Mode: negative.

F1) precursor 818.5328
138.9319 1; 177.9571 1; 259.2427 7 <C19H31->; 267.2336 3; 267.2681 1; 269.2473 3; 281.2489 11 <C18H33O2->; 282.2517 2; 301.2169 1; 303.1972 2; 303.2330 100 <C20H31O2->; 303.2690 2; 313.3044 2; 446.3028 3; 464.3154 11; 464.7707 2; 528.7181 1; 750.5446 31 <C43H77NO7P- (loss of CHNaO2)>; 754.3552 2; 758.5720 7
Call: Likely the lipid PE O-38:5 (C43H78NO7P, [M-H+HCOONa]-). Another ion of the same compound would help confirm this. It comes off at 10.5 min. Energy setting: 25.

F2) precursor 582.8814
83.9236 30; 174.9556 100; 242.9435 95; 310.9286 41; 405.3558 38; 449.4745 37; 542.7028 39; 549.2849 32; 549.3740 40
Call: Likely inorganic or metal-containing ion. It comes off at 11.1 min. Energy setting: 25.

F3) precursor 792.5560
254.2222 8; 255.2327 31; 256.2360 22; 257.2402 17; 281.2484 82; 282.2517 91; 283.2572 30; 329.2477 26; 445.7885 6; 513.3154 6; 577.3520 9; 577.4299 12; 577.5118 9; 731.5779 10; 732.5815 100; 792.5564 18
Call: Tentative composition C45H79NO8P-. The spectrum may be mixed. It comes off at 10.3 min. Energy setting: 25.

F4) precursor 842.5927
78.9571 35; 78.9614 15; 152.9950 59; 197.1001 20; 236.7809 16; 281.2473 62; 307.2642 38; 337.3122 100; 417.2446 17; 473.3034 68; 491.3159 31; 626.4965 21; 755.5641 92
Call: The ion is C46H85NO10P-. It comes off at 10.5 min. Energy setting: 25.

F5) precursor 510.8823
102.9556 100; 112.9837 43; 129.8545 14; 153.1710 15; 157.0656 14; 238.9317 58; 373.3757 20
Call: Likely inorganic or metal-containing ion. It comes off at 11.1 min. Energy setting: 25.

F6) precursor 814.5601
82.0800 9; 96.9582 15; 152.9948 14; 279.2313 11; 281.2480 15 <C18H33O2->; 283.2639 21 <C18H35O2->; 305.2487 100 <C20H33O2->; 307.2640 13 <C20H35O2->; 309.2780 9; 393.8316 8; 418.3393 7; 445.2717 11 <C23H42O6P->; 453.1350 7; 454.9471 8; 577.4518 28; 727.5240 36; 754.5749 51
Call: Likely the lipid PS 38:2 (C44H82NO10P, [M-H]-). The spectrum may be mixed. It comes off at 9.7 min. Energy setting: 25.

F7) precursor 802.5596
78.9570 30; 89.9008 18; 101.0030 18; 152.9947 55; 181.1536 17; 253.2155 18; 255.2323 20 <C16H31O2->; 281.2483 67 <C18H33O2->; 283.2654 100; 286.0602 18 <C12H15O6P-•>; 419.2567 67 <C21H40O6P->; 437.2680 26 <C21H42O7P->; 577.5217 23 <C37H69O4->; 577.5926 23 <C39H77O2->; 601.5397 20 <C36H73O6->; 643.7426 17; 701.5113 80 <C39H74O8P- (loss of C4H7NO2)>; 742.5450 19
Call: The ion is C43H81NO10P-. Likely class: Glycerophospholipids. It comes off at 9.6 min. Energy setting: 25.

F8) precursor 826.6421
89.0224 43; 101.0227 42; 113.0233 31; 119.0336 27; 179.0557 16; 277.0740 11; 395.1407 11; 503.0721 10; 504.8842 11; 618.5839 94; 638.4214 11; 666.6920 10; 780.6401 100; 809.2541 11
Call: The ion is C47H88NO10-. It comes off at 10.9 min. Energy setting: 25.

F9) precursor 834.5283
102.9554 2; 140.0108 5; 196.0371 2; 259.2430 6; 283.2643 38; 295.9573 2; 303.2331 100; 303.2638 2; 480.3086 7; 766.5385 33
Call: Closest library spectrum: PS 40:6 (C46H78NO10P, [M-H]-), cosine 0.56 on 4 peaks; too weak to name it. No confident formula. It comes off at 9.8 min. Energy setting: 25.

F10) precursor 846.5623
285.2582 9 <C21H33->; 329.2491 100 <C22H33O2->; 448.3191 7; 466.3294 15; 778.5739 48
Call: Tentatively the lipid PE O-40:5 (C45H82NO7P, [M-H+HCOONa]-). Another ion of the same compound would help confirm this. It comes off at 10.6 min. Energy setting: 25.

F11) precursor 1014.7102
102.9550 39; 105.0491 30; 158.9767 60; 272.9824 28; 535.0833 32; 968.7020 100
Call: Tentative composition C55H100NO15-. It comes off at 10.6 min. Energy setting: 25.

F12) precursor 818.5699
147.0268 3; 269.2495 9 <C17H33O2->; 281.2485 100 <C18H33O2->; 305.2507 4; 357.2802 60 <C24H37O2->; 409.8667 3; 521.9260 3; 750.5353 4; 818.5792 18 <C47H81NO8P- precursor>
Call: Tentative composition C47H81NO8P-. It comes off at 9.7 min. Energy setting: 25.

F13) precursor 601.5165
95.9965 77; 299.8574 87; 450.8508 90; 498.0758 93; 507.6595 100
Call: Likely inorganic or metal-containing ion. It comes off at 10.0 min. Energy setting: 25.

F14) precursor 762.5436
79.0111 6; 80.0614 6; 89.8817 6; 104.8888 7; 122.0080 8; 140.0103 7; 155.9515 6; 194.2045 7; 230.1512 9; 253.2165 11 <C16H29O2->; 255.2328 25 <C16H31O2->; 285.2618 11; 303.2325 22 <C20H31O2->; 329.2488 100 <C22H33O2->; 450.2962 13; 466.2285 8; 702.5406 12; 762.5386 35 <C44H77NO7P- precursor>
Call: Tentative composition C44H77NO7P-. It comes off at 9.9 min. Energy setting: 25.

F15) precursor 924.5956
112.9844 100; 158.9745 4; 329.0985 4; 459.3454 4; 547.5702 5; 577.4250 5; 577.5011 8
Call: Tentative composition C48H88NNaO12P-. Another ion of the same compound would help confirm this. It comes off at 10.1 min. Energy setting: 25.

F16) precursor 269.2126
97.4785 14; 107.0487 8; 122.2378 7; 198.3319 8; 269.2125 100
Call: Tentative composition C16H29O3-. This scan alone may not settle the call. It comes off at 11.1 min. Energy setting: 25.

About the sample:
Organism or sample type: Homo sapiens
Mass spectrometer: Thermo Q Exactive Orbitrap
Sample: blank injection
Genotype: control shRNA (shNC)
Extract: methanol-chloroform lipid extraction
Material: renal cancer cells
Method: negative ion mode
Medium: DMEM with 10% fetal bovine serum
Strain: RCC4
Study: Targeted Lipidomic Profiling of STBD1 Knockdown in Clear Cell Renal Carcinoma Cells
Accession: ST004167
